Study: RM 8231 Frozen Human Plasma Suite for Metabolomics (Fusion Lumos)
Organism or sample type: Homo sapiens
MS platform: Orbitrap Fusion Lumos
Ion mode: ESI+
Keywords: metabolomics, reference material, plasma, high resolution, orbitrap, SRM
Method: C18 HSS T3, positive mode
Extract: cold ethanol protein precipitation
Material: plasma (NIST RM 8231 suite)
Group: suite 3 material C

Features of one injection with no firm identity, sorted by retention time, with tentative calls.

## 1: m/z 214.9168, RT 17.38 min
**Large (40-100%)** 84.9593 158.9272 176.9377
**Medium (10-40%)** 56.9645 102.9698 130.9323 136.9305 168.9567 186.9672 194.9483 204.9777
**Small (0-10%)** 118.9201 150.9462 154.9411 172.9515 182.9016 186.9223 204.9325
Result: Reads as inorganic or metal-containing ion.

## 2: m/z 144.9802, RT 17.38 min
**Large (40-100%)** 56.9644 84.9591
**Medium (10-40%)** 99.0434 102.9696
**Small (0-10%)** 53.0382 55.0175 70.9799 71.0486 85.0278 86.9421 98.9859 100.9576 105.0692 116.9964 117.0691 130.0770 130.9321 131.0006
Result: Reads as inorganic or metal-containing ion. A better scan would help confirm this.

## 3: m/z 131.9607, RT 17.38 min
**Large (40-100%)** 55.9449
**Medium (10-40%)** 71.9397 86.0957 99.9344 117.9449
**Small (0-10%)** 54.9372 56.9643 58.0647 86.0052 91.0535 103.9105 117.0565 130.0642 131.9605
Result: Reads as inorganic or metal-containing ion. A better scan would help confirm this.

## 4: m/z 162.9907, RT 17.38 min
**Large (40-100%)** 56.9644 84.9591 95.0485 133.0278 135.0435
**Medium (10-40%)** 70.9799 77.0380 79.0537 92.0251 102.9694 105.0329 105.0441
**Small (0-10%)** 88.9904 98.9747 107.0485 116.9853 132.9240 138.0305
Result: Likely calcium adduct ion: CaC3H7O5+.

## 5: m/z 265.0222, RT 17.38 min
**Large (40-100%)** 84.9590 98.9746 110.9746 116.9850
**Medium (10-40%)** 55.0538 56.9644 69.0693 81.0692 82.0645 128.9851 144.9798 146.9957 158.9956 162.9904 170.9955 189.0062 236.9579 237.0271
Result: Losses from the precursor: CO to 237.0271, C6H12O6 to 84.9590. Fragments with one fitting formula: 82.0645 C5H8N+, 55.0538 C4H7+. No formula scored well. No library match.

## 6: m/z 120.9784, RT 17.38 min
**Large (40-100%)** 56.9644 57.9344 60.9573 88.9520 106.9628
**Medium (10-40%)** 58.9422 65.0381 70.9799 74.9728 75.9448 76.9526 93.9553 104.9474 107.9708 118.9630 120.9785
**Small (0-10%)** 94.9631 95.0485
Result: Reads as inorganic or metal-containing ion.

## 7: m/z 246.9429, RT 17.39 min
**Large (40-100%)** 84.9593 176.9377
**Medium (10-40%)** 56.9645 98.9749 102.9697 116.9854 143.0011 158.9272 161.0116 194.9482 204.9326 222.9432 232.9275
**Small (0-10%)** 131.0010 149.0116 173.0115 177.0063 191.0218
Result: Reads as inorganic or metal-containing ion.

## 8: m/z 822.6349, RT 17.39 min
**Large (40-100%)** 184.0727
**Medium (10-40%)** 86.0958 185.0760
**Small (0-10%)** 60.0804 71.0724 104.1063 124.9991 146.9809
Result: Probably PC O-40:5, C48H88NO7P, as [M+H]+.

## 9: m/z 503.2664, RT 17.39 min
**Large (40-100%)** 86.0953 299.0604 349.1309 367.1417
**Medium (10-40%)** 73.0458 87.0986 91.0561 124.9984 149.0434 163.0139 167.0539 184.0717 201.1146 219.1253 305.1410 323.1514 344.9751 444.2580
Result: Fragments with one fitting formula: 149.0434 C5H9O5+. No formula scored well. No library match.

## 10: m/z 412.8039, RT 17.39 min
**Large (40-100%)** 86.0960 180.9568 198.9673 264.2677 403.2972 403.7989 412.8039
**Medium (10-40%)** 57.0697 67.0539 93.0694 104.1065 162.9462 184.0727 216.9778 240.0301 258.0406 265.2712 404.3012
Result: Fragments with one fitting formula: 104.1065 C5H14NO+, 93.0694 C7H9+, 86.0960 C5H12N+, 67.0539 C5H7+, 57.0697 C4H9+. No formula scored well. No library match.

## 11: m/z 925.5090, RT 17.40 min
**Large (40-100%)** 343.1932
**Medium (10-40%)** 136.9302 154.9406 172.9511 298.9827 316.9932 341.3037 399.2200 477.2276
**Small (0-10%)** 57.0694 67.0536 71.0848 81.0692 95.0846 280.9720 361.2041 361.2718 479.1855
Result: Fragments with one fitting formula: 95.0846 C7H11+, 81.0692 C6H9+, 71.0848 C5H11+, 67.0536 C5H7+, 57.0694 C4H9+. No formula scored well. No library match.

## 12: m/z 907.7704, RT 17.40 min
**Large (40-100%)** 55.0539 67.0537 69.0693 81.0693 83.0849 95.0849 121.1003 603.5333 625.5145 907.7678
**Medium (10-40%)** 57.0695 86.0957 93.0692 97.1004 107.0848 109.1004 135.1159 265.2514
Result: Fragments with one fitting formula: 121.1003 C9H13+, 97.1004 C7H13+, 95.0849 C7H11+, 83.0849 C6H11+, 81.0693 C6H9+, 69.0693 C5H9+, 67.0537 C5H7+, 55.0539 C4H7+. No formula scored well. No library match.

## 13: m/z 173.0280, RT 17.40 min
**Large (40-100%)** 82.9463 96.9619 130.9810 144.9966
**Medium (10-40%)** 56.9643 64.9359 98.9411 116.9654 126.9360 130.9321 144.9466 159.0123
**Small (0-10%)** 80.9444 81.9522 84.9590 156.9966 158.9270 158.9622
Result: Reads as inorganic or metal-containing ion.

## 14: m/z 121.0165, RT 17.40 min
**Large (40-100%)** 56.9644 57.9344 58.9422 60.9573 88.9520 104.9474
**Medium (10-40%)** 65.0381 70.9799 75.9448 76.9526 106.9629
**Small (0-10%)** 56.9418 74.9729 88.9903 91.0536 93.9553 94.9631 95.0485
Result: Reads as inorganic or metal-containing ion.

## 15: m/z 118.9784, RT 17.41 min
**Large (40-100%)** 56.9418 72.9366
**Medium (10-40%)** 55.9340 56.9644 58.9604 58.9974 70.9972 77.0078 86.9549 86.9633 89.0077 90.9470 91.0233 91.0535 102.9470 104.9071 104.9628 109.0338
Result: Likely iron adduct ion: FeC2H7O2+.

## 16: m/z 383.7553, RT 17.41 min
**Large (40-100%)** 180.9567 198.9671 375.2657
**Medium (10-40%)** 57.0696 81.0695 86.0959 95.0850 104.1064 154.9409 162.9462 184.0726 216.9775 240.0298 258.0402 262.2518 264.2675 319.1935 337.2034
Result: Fragments with one fitting formula: 104.1064 C5H14NO+, 95.0850 C7H11+, 86.0959 C5H12N+, 81.0695 C6H9+, 57.0696 C4H9+. No formula scored well. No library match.

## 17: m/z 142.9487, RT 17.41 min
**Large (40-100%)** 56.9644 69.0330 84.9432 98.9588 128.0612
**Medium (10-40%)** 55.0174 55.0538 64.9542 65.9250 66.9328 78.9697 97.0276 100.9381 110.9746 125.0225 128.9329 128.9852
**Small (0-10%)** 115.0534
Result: Losses from the precursor: C2H2O to 100.9381, CO2 to 98.9588. No formula scored well. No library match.

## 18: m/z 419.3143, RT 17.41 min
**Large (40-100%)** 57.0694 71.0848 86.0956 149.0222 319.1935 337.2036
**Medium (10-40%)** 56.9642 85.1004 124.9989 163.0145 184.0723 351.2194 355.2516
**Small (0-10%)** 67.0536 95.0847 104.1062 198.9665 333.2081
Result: Fragments with one fitting formula: 104.1062 C5H14NO+, 95.0847 C7H11+, 86.0956 C5H12N+, 85.1004 C6H13+, 71.0848 C5H11+, 67.0536 C5H7+, 57.0694 C4H9+. No formula scored well. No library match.

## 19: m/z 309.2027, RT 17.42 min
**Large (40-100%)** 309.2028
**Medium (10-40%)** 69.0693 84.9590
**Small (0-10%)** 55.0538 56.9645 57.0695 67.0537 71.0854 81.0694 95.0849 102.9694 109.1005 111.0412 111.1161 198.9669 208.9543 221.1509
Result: Ion C16H30NaO4+, likely [M+Na]+ of C16H30O4; structure open.
Possible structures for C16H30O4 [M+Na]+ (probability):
  2,2,4-Trimethyl-1,3-pentadienol diisobutyrate, CC(C)C(=O)OCC(C)(C)C(OC(=O)C(C)C)C(C)C, p=0.30
  (3-butanoyloxy-2,2,4-trimethylpentyl) butanoate, CCCC(=O)OCC(C)(C)C(OC(=O)CCC)C(C)C, p=0.12
  2,4,4-trimethylpentane-1,3-diyl bis(2-methylpropanoate), CC(C)C(=O)OCC(C)C(OC(=O)C(C)C)C(C)(C)C, p=0.09
  [2,2,4-trimethyl-3-(2-methylpropanoyloxy)pentyl] butanoate, CCCC(=O)OCC(C)(C)C(OC(=O)C(C)C)C(C)C, p=0.04
  CC(C)C(=O)OC(C)C(C)C(OC(=O)C(C)C)C(C)C, p=0.03
  something else, p=0.42

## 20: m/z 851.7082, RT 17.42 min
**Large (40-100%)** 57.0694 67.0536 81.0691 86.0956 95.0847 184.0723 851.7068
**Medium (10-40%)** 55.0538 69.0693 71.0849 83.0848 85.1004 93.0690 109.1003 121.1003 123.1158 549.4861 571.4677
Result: Fragments with one fitting formula: 95.0847 C7H11+, 86.0956 C5H12N+, 83.0848 C6H11+, 81.0691 C6H9+, 71.0849 C5H11+, 69.0693 C5H9+, 67.0536 C5H7+, 57.0694 C4H9+. No formula scored well. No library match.

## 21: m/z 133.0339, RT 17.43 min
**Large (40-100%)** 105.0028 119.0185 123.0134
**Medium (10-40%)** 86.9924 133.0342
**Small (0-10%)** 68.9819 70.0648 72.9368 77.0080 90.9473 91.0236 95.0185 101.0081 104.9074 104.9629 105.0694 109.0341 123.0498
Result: Likely magnesium adduct ion: MgC3H9O4+.

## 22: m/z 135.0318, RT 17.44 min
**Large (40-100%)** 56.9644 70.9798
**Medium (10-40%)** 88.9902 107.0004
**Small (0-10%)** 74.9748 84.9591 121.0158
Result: Losses from the precursor: C2H4 to 107.0004, C2H6O to 88.9902. No formula scored well. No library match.

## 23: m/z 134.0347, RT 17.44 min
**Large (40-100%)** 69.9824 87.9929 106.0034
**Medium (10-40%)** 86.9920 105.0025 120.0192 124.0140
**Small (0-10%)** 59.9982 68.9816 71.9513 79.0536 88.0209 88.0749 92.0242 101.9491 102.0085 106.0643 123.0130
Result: Losses from the precursor: C2H4 to 106.0034, C2H6O to 87.9929. No formula scored well. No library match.

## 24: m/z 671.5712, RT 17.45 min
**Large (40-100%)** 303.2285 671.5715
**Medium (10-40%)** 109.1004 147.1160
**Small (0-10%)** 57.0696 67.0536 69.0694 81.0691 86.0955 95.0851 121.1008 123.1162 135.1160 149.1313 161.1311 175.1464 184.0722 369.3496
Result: Tentatively the lipid CE 18:2 (C45H76O2, [M+Na]+).

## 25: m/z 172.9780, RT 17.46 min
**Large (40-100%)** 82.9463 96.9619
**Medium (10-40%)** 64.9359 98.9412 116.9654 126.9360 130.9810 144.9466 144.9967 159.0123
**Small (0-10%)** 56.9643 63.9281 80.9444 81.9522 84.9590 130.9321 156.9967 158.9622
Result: Reads as inorganic or metal-containing ion.
